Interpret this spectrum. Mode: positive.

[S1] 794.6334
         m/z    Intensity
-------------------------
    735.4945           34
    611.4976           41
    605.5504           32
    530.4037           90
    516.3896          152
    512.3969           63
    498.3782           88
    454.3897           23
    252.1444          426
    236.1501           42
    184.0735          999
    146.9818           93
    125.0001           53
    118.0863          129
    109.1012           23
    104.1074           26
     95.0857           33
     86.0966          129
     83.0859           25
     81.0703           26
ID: Fragments with one fitting formula: 118.0863 C5H12NO2+, 86.0966 C5H12N+. Eluted at 553 s.

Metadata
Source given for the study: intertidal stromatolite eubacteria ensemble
Mass spectrometer: Q Exactive
Preparation in this study: Stromatolite extracts and Combiflash C18 fractions analysed by LC-MS/MS on a Q Exactive.
Study design: Stromatolite samples from an intertidal pool were profiled by LC-MS/MS for natural products. Four subsamples (flags) were extracted, and one bulk extract was separated into C18 flash chromatography fractions.
Flag: 1
Setting: intertidal pool
Material: stromatolite
Dataset: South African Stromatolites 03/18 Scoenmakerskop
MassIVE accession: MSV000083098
